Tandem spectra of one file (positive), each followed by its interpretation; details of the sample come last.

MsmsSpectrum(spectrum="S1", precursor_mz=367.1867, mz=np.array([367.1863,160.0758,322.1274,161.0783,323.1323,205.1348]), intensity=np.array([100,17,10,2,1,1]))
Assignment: Best ion formula, uncertain: C18H27N2O6+. A better scan would help confirm this. (p = 0.81). Observed at 0.7 min.
Possible structures for C18H26N2O6 [M+H]+ (probability): CN(C)CCc1c[nH]c2ccc(OC3OC(CO)C(O)C(O)C3O)cc12, p=0.10; none of these, p=0.90
Peak assignments: 367.1863 C18H27N2O6+ precursor; 205.1348 C12H17N2O+; 160.0758 C10H10NO+

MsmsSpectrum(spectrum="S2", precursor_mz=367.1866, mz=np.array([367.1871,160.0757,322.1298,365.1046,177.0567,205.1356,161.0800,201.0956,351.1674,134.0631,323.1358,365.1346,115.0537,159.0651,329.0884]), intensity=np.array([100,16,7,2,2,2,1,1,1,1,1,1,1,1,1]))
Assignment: Best ion formula, uncertain: C18H27N2O6+. A better scan would help confirm this. (p = 0.81). Observed at 0.7 min.
Possible structures for C18H26N2O6 [M+H]+ (probability): CN(C)CCc1c[nH]c2ccc(OC3OC(CO)C(O)C(O)C3O)cc12, p=0.10; none of these, p=0.90
Peak assignments: 367.1871 C18H27N2O6+ precursor; 322.1298 C16H20NO6+ loss of C2H7N; 160.0757 C10H10NO+; 115.0537 C9H7+

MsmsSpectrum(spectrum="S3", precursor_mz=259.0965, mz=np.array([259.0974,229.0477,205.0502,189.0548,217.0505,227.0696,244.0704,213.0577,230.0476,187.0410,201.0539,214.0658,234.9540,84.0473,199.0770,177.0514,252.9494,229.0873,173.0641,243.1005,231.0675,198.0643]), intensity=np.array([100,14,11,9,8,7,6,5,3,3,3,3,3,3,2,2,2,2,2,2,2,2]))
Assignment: Composition C15H15O4+; not identified further. Observed at 0.7 min.

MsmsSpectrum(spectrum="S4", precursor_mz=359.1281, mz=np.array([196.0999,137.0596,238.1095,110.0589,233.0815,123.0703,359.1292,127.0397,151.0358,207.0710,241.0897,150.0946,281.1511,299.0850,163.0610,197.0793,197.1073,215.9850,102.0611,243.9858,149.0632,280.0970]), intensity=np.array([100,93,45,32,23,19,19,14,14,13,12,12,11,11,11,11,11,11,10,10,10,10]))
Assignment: Low-mass fragments fit 127.0397 C6H7O3+. Observed at 0.7 min.

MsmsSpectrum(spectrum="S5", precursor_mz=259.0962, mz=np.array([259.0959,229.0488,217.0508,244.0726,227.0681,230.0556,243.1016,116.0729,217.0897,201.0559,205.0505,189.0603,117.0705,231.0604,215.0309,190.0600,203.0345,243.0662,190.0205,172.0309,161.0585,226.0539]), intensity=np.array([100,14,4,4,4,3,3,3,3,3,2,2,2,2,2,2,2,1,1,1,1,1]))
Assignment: Best ion formula, uncertain: C15H15O4+. Observed at 0.8 min.

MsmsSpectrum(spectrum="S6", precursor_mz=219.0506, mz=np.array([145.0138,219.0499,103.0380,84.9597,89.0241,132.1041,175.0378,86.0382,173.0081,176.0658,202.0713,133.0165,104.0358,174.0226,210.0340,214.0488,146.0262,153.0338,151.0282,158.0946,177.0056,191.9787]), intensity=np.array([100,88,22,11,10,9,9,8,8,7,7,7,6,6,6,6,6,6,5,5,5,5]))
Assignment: Best ion formula, uncertain: C8H11O7+. This spectrum alone may not be enough to confirm it. (p = 0.67). Observed at 0.8 min.
Peak assignments: 219.0499 C8H11O7+ precursor; 173.0081 C6H5O6+ loss of C2H6O; 145.0138 C5H5O5+ loss of C3H6O2; 89.0241 C3H5O3+

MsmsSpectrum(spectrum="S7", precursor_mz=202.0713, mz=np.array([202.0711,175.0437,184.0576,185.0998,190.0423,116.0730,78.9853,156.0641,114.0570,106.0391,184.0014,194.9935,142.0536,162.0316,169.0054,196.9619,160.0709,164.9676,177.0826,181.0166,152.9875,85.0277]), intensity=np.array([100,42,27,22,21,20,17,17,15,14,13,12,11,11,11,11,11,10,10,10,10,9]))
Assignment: Composition C8H12NO5+; not identified further. A better scan would help confirm this. Much of the strong signal is not assigned to this ion. Observed at 0.8 min.

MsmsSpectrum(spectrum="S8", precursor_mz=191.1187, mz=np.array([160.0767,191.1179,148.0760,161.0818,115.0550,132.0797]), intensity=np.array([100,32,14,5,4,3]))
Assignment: C11H15N2O+; most likely C11H14N2O as [M+H]+. No structure assigned. Likely class: Indoles and derivatives. A better scan would help confirm this. (p = 0.92). Observed at 0.8 min.
Possible structures for C11H14N2O [M+H]+ (probability): N-Methylserotonin, CNCCc1c[nH]c2ccc(O)cc12, p=0.22; Norpsilocin, CNCCc1c[nH]c2cccc(O)c12, p=0.06; alline, CN1CCC2(O)c3ccccc3NC12, p=0.04; none of these, p=0.68
Peak assignments: 191.1179 C11H15N2O+ precursor; 160.0767 C10H10NO+ loss of CH5N; 148.0760 C9H10NO+ loss of C2H5N; 115.0550 C9H7+ loss of C2H8N2O

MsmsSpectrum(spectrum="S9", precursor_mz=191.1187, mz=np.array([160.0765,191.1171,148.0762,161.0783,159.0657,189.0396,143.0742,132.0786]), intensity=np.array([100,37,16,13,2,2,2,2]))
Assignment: C11H15N2O+; most likely C11H14N2O as [M+H]+. No structure assigned. Likely class: Indoles and derivatives. A better scan would help confirm this. (p = 0.92). Observed at 0.8 min.
Possible structures for C11H14N2O [M+H]+ (probability): N-Methylserotonin, CNCCc1c[nH]c2ccc(O)cc12, p=0.22; Norpsilocin, CNCCc1c[nH]c2cccc(O)c12, p=0.06; alline, CN1CCC2(O)c3ccccc3NC12, p=0.04; none of these, p=0.68
Peak assignments: 191.1171 C11H15N2O+ precursor; 160.0765 C10H10NO+ loss of CH5N; 148.0762 C9H10NO+ loss of C2H5N

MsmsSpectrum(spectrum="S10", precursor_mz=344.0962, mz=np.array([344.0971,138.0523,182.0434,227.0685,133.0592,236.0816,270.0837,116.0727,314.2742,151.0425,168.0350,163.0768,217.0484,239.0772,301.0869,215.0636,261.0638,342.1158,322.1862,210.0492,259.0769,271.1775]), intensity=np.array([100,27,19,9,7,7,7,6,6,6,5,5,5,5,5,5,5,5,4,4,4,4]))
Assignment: Losses from the precursor: C6H10O5 to 182.0434. Observed at 0.8 min.

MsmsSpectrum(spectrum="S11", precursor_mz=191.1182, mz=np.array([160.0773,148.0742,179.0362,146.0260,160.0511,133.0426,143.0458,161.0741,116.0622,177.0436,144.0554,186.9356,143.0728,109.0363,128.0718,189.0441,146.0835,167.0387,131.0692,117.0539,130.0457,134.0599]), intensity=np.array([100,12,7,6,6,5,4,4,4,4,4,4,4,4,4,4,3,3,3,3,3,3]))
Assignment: Composition C11H15N2O+; not identified further. A better scan would help confirm this. Observed at 0.8 min.

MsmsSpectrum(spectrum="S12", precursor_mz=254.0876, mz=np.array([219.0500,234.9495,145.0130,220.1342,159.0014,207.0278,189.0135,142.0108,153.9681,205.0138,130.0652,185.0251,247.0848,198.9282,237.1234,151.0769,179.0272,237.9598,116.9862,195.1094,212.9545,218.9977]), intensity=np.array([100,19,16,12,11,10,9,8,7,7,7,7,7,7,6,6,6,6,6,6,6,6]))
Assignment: Losses from the precursor: H2O + NH3 to 219.0500. Observed at 0.9 min.

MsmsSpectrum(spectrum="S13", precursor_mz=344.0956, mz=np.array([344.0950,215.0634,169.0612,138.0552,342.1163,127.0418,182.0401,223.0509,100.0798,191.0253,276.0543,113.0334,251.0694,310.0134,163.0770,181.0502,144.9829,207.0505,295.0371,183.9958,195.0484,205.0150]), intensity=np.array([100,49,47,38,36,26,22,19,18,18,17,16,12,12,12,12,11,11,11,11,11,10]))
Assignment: Low-mass fragments fit 169.0612 C7H9N2O3+, 138.0552 C7H8NO2+. Observed at 0.9 min.

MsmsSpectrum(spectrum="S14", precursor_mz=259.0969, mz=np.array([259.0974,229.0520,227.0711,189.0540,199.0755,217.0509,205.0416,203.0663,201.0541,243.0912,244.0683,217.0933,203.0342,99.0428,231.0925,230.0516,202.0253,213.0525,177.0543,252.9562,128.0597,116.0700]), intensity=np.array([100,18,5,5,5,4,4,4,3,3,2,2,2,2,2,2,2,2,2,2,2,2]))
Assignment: Composition C15H15O4+; not identified further. Observed at 0.9 min.

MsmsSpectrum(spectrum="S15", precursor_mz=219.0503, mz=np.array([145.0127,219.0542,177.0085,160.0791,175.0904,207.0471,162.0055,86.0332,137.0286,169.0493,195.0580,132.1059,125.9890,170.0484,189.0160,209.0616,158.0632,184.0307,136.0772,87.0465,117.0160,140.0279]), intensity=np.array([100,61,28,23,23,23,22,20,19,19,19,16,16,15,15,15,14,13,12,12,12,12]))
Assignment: No confident match or formula. Observed at 0.9 min.

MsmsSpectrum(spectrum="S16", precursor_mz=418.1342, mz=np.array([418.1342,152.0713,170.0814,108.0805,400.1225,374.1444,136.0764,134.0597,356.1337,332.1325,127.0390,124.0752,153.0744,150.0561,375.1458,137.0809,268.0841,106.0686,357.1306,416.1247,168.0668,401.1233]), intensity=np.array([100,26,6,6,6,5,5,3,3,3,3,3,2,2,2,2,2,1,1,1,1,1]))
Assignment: [M+H]+ of C17H23NO11; probably Cc1ncc(COC2OC(COC(=O)CC(=O)O)C(O)C(O)C2O)c(CO)c1O or a near isomer. Likely class: Pyridines and derivatives. (p = 0.72). Observed at 0.9 min.
Possible structures for C17H23NO11 [M+H]+ (probability): Cc1ncc(COC2OC(COC(=O)CC(=O)O)C(O)C(O)C2O)c(CO)c1O, p=0.72; none of these, p=0.28
Peak assignments: 418.1342 C17H24NO11+ precursor; 374.1444 C16H24NO9+ loss of CO2; 356.1337 C16H22NO8+ loss of CH2O3; 170.0814 C8H12NO3+; 168.0668 C8H10NO3+; 152.0713 C8H10NO2+; 150.0561 C8H8NO2+; 136.0764 C8H10NO+; 134.0597 C8H8NO+; 127.0390 C6H7O3+; 124.0752 C7H10NO+; 108.0805 C7H10N+

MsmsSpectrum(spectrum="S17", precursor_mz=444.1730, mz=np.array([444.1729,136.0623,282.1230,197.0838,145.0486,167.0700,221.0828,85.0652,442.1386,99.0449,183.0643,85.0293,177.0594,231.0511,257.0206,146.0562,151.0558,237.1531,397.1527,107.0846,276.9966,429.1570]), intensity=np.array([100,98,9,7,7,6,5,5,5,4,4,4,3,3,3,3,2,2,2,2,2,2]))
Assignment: Best ion formula, uncertain: C17H26N5O9+. (p = 0.58). Observed at 0.9 min.
Peak assignments: 444.1729 C17H26N5O9+ precursor; 221.0828 C13H9N4+; 167.0700 C9H11O3+; 136.0623 C5H6N5+; 99.0449 C5H7O2+; 85.0652 C5H9O+; 85.0293 C4H5O2+

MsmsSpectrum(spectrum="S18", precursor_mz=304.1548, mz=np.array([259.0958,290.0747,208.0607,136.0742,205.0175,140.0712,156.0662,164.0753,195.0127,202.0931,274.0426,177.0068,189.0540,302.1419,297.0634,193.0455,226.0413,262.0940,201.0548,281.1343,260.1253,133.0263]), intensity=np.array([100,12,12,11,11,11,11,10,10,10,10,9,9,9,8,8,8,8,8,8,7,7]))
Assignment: Best ion formula, uncertain: C17H22NO4+. Observed at 0.9 min.

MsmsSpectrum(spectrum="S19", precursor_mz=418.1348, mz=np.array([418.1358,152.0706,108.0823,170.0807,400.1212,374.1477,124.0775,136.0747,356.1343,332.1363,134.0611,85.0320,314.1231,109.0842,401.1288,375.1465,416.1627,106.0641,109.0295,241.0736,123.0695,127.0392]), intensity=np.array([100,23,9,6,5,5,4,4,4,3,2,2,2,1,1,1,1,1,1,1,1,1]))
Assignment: [M+H]+ of C17H23NO11; a weak lead is Cc1ncc(COC2OC(COC(=O)CC(=O)O)C(O)C(O)C2O)c(CO)c1O or something close to it. A better scan would help confirm this. (p = 0.66). Observed at 0.9 min.
Possible structures for C17H23NO11 [M+H]+ (probability): Cc1ncc(COC2OC(COC(=O)CC(=O)O)C(O)C(O)C2O)c(CO)c1O, p=0.66; none of these, p=0.34
Peak assignments: 418.1358 C17H24NO11+ precursor; 356.1343 C16H22NO8+ loss of CH2O3; 332.1363 C14H22NO8+ loss of C3H2O3; 314.1231 C14H20NO7+; 170.0807 C8H12NO3+; 152.0706 C8H10NO2+; 134.0611 C8H8NO+

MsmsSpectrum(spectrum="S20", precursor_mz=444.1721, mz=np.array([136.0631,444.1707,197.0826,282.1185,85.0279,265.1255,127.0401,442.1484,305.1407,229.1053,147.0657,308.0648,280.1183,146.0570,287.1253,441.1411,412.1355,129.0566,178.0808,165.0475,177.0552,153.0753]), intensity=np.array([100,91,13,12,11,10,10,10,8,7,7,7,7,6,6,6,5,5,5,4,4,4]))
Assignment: Losses from the precursor: C6H10O5 to 282.1185. Low-mass fragments fit 127.0401 C6H7O3+. Observed at 0.9 min.

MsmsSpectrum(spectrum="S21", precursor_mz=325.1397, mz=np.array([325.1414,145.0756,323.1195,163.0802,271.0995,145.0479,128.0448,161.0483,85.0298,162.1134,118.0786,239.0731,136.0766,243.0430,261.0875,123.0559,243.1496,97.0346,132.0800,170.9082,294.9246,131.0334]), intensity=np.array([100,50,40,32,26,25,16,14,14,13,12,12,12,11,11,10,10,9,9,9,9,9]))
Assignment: Composition C15H21N2O6+; not identified further. A better scan would help confirm this. Observed at 0.9 min.

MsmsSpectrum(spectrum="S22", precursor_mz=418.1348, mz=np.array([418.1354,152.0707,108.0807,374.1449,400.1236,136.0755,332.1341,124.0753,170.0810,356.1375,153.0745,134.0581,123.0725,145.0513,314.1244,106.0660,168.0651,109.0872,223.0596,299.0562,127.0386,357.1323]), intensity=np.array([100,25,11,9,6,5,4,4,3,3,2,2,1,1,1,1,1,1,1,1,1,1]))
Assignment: [M+H]+ of C17H23NO11; probably Cc1ncc(COC2OC(COC(=O)CC(=O)O)C(O)C(O)C2O)c(CO)c1O or a near isomer. Likely class: Pyridines and derivatives. (p = 0.73). Observed at 0.9 min.
Possible structures for C17H23NO11 [M+H]+ (probability): Cc1ncc(COC2OC(COC(=O)CC(=O)O)C(O)C(O)C2O)c(CO)c1O, p=0.73; none of these, p=0.27
Peak assignments: 418.1354 C17H24NO11+ precursor; 400.1236 C17H22NO10+ loss of H2O; 374.1449 C16H24NO9+ loss of CO2; 332.1341 C14H22NO8+ loss of C3H2O3; 314.1244 C14H20NO7+; 170.0810 C8H12NO3+; 152.0707 C8H10NO2+; 136.0755 C8H10NO+; 124.0753 C7H10NO+; 108.0807 C7H10N+

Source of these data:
Source: Citrus sinensis
Mass spectrometer: maXis 4G
Preparation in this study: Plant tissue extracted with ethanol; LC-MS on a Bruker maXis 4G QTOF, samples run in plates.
Hlb disease rating: 4
Strain: Temple
Material: Budwood
Genotype: rootstock: Cleopatra Mandarin
Dataset: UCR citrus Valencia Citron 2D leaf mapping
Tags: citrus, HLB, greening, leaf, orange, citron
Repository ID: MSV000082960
